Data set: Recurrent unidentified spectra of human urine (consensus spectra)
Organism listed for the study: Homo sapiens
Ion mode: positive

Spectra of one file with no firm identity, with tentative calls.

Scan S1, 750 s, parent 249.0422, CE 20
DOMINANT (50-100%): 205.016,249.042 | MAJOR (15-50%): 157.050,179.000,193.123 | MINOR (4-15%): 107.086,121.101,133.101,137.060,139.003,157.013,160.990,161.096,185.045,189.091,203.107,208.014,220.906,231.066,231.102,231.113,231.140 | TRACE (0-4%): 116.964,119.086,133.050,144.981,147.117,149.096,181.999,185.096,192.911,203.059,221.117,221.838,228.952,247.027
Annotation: Small ions: 157.050 C7H9O4+, 157.013 C6H5O5+, 107.086 C8H11+.

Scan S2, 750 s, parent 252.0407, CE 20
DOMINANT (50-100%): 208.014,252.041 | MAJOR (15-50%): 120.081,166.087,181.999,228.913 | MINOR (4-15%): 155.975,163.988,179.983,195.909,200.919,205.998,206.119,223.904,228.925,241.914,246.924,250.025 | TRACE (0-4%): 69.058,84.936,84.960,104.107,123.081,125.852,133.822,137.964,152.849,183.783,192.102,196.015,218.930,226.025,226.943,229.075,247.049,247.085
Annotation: Precursor loses C2H6O to 205.998. Small ions: 120.081 C8H10N+. Possible markers: 120.081 (phenylalanine immonium).

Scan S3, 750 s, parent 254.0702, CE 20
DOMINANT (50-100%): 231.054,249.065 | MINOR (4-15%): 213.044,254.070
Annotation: Reads as metal adduct ion.

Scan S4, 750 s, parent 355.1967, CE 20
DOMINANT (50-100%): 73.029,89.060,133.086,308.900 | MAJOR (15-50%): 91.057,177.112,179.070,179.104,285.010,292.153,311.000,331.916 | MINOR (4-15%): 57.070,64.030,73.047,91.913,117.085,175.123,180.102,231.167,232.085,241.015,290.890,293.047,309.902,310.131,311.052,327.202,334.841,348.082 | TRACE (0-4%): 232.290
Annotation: Best ion formula, uncertain: C15H31O9+.
Structure candidates for C15H30O9 [M+H]+, most likely first: O=C(O)CCOCCOCCOCCOCCOCCOCCO 0.11; O=COCCOCCOCCOCCOCCOCCOCCO (in silico) 0.03; none of these 0.86
Peak formulas, by exact mass: 57.070 C4H9+; 73.029 C3H5O2+; 89.060 C4H9O2+; 133.086 C6H13O3+; 177.112 C8H17O4+ (C7H14O5 lost); 179.070 C10H11O3+ (C5H20O6 lost); 327.202 C14H31O8+ (CO lost)

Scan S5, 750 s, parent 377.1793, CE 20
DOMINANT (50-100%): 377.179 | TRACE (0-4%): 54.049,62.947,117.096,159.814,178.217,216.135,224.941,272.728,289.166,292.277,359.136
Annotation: Ion formula C15H30NaO9+; adduct and structure open. This ion alone may not settle the call.

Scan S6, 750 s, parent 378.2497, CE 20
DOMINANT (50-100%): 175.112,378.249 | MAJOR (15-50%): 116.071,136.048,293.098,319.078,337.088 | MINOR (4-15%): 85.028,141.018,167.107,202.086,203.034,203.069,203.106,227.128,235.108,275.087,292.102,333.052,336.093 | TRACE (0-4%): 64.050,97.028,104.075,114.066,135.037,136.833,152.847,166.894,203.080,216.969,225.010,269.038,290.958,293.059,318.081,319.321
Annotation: Small ions: 116.071 C5H10NO2+, 114.066 C4H8N3O+, 85.028 C4H5O2+.

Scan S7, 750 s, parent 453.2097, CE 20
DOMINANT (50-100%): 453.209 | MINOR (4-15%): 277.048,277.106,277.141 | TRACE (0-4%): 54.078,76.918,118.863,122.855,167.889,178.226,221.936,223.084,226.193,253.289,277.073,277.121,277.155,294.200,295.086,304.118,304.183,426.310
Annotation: Ion formula C18H38KO10+; adduct and structure open. This ion alone may not settle the call.

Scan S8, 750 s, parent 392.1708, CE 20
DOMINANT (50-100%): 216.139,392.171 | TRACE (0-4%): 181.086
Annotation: Likely formula C20H25NO7 ([M+H]+, ion C20H26NO7+). This scan alone may not settle the call.
Peak formulas, by exact mass: 216.139 C14H18NO+ (C6H8O6 lost); 392.171 C20H26NO7+ precursor

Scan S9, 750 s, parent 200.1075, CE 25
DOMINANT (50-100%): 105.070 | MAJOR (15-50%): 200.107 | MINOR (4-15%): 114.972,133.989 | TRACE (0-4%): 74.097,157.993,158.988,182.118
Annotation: Best ion formula, uncertain: C13H14NO+. The call may need more than this one scan.
Peak formulas, by exact mass: 105.070 C8H9+ (C5H5NO lost); 200.107 C13H14NO+ precursor

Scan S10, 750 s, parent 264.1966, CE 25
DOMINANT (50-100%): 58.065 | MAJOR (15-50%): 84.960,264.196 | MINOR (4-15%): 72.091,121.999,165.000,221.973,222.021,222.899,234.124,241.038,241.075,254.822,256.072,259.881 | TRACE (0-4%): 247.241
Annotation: [M+H]+ of C16H25NO2; a weak lead is Tramadol, COc1cccc(C2(O)CCCCC2CN(C)C)c1 or something close to it. This scan alone may not settle the call.
Structure candidates for C16H25NO2 [M+H]+, most likely first: Tramadol, COc1cccc(C2(O)CCCCC2CN(C)C)c1 0.41; Desvenlafaxine, CN(C)CC(c1ccc(O)cc1)C1(O)CCCCC1 0.13; CC1CCCC(CN(C)C)C1(O)c1cccc(O)c1 0.04; CC1CCC(CN(C)C)C(O)(c2cccc(O)c2)C1 0.03; none of these 0.39
Peak formulas, by exact mass: 58.065 C3H8N+; 264.196 C16H26NO2+ precursor

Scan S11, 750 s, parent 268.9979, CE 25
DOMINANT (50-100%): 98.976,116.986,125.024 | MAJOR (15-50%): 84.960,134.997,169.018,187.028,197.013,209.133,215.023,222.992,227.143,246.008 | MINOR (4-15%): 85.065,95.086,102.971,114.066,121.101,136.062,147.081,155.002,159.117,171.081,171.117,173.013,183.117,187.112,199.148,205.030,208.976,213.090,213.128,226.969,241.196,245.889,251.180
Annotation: Reads as calcium adduct ion (CaC9H9O7+).

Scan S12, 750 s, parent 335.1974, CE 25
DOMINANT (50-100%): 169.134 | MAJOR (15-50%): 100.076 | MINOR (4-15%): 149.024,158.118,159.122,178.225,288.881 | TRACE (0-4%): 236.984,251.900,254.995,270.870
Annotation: Small ions: 169.134 C9H17N2O+, 100.076 C5H10NO+. Formula candidates: C18H27N2O4+, score 0.31.

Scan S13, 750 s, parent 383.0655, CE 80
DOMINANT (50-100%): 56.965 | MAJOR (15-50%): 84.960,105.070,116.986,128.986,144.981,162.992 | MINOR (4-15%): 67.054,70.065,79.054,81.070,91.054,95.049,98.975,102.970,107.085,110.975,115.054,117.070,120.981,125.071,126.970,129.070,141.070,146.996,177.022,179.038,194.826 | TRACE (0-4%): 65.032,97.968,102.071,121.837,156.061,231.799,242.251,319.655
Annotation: Small ions: 141.070 C11H9+, 129.070 C10H9+, 125.071 C6H9N2O+, 117.070 C9H9+, 105.070 C8H9+, 95.049 C6H7O+, 91.054 C7H7+, 81.070 C6H9+, 79.054 C6H7+, 70.065 C4H8N+.

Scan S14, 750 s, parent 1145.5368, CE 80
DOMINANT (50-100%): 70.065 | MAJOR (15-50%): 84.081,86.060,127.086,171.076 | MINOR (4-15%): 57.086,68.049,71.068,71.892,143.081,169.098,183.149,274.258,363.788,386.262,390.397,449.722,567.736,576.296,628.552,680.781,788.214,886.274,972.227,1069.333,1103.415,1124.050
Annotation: Small ions: 171.076 C7H11N2O3+, 169.098 C8H13N2O2+, 143.081 C6H11N2O2+, 127.086 C6H11N2O+, 86.060 C4H8NO+, 84.081 C5H10N+, 70.065 C4H8N+, 68.049 C4H6N+. Possible markers: 84.081 (lysine or pipecolate immonium), 70.065 (proline immonium).

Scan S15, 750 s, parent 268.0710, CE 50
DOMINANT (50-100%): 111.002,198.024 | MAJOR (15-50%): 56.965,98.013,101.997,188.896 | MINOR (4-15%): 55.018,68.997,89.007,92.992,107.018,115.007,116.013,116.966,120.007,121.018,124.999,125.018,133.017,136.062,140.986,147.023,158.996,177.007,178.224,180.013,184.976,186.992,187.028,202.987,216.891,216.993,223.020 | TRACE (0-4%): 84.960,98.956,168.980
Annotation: Precursor loses C3H9NO2 to 177.007. Small ions: 136.062 C5H6N5+.
